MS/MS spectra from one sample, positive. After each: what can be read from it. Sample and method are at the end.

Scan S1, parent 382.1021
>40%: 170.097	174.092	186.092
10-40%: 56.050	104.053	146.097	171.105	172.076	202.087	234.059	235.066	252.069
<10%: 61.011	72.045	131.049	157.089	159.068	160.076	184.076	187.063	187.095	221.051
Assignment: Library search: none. Formula: undetermined. Fragments with one fitting formula: 146.097 C10H12N+, 72.045 C3H6NO+, 56.050 C3H6N+. Retention time: 20.0 min.

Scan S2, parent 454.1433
>40%: 146.060 [C9H8NO+]	174.092
10-40%: 57.071 [C4H9+]	95.086 [C7H11+]	97.065 [C6H9O+]	123.081 [C8H11O+]	130.066 [C9H8N+]	146.097 [C10H12N+]	157.076 [C10H9N2+]	158.060 [C10H8NO+]	170.097	171.104	175.086	186.092 [C12H12NO+]	202.087 [C12H12NO2+]	203.079	218.064 [C12H12NOS+]	234.059 [C12H12NO2S+]	236.075 [C12H14NO2S+]	341.129 [C22H17N2O2+ (CH7NO3S lost)]	390.118	405.091 [C22H17N2O4S+ (CH7NO lost)]
Assignment: C23H24N3O5S+; most likely C23H23N3O5S as [M+H]+. No structure assigned. Confidence 0.83. Retention time: 20.0 min.
Structure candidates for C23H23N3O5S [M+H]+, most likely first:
  CN(C)c1cccc2c(S(=O)(=O)NC(Cc3c[nH]c4ccc(O)cc34)C(=O)O)cccc12 (in silico) (0.11)
  not listed (0.89)

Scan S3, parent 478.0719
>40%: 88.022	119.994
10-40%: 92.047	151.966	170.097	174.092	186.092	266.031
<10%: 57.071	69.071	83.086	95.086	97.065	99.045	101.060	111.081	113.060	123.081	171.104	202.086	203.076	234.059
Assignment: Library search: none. Formula: undetermined. Fragments with one fitting formula: 123.081 C8H11O+, 97.065 C6H9O+, 95.086 C7H11+, 57.071 C4H9+. Retention time: 20.0 min.

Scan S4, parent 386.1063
>40%: 171.104	174.092	203.094 [C12H13NO2+•]	386.106 [C20H20NO5S+ (precursor)]
10-40%: 57.071 [C4H9+]	95.086 [C7H11+]	97.065 [C6H9O+]	116.053 [C5H10NS+]	123.081 [C8H11O+]	132.081 [C9H10N+]	160.076 [C10H10NO+]	170.097	172.076 [C11H10NO+]	172.117	175.097	186.092 [C12H12NO+]	202.087 [C12H12NO2+ (C8H8O3S lost)]	220.991	234.059 [C12H12NO2S+ (C8H8O3 lost)]	324.326	342.080 [C18H16NO4S+ (C2H4O lost)]	371.082
Assignment: C20H20NO5S+; most likely C20H19NO5S as [M+H]+. No structure assigned. Class: Naphthalenes. Confidence 0.82. Retention time: 20.0 min.

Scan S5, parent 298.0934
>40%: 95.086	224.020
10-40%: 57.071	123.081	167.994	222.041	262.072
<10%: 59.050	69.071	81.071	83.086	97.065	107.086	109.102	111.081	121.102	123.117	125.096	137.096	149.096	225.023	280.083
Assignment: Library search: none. Tentative formulas, best first: C13H16NO7+ 0.81; C14H20NO2S2+ 0.13. If right, neutral C13H15NO7, [M+H]+. Under C13H16NO7+: fragments: 280.083 C13H14NO6+, 262.072 C13H12NO5+, 224.020 C9H6NO6+, 222.041 C10H8NO5+, 149.096 C10H13O+, 137.096 C9H13O+, 125.096 C8H13O+, 123.081 C8H11O+, 121.102 C9H13+, 111.081 C7H11O+, 109.102 C8H13+, 107.086 C8H11+, 97.065 C6H9O+, 95.086 C7H11+, 83.086 C6H11+, 81.071 C6H9+, 69.071 C5H9+, 59.050 C3H7O+, 57.071 C4H9+. Losses from the precursor: 2 H2O to 262.072. Retention time: 20.0 min.

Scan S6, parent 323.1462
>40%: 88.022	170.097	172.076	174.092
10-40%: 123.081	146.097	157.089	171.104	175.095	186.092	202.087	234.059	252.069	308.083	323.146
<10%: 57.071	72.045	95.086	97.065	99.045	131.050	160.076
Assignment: Ion formula probably C15H24NaO6+. This ion alone may not settle the call. Some main peaks are unassigned, so the spectrum may be mixed. Retention time: 20.0 min.

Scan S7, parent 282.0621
>40%: 97.065 [C6H9O+ (C7H7NOS2 lost)]
10-40%: 109.102 [C8H13+ (C5H3NO2S2 lost)]	115.076 [C6H11O2+ (C7H5NS2 lost)]	123.081 [C8H11O+ (C5H5NOS2 lost)]	137.096 [C9H13O+ (C4H3NOS2 lost)]	167.994 [C7H6NS2+ (C6H10O2 lost)]	219.175	224.020 [C10H10NOS2+ (C3H6O lost)]	247.170
<10%: 57.071 [C4H9+]	69.071 [C5H9+]	95.086 [C7H11+ (C6H5NO2S2 lost)]	107.086 [C8H11+ (C5H5NO2S2 lost)]	111.081 [C7H11O+ (C6H5NOS2 lost)]	113.060 [C6H9O2+ (C7H7NS2 lost)]	119.086 [C9H11+ (C4H5NO2S2 lost)]	121.102 [C9H13+ (C4H3NO2S2 lost)]	125.096 [C8H13O+ (C5H3NOS2 lost)]	155.107	237.185	264.051	265.180
Assignment: C13H16NO2S2+; most likely C13H15NO2S2 as [M+H]+. No structure assigned. Class: Benzothiazoles. Confidence 0.83. Retention time: 20.0 min.

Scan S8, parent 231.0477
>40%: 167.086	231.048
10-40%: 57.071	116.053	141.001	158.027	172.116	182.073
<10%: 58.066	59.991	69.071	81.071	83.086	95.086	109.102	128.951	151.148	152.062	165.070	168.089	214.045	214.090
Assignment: Ion formula probably C13H11O2S+. Retention time: 20.0 min.

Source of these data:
Source given for the study: environmental samples
Sample: method: amino acid targeted analysis; material: fracking fluid
Title: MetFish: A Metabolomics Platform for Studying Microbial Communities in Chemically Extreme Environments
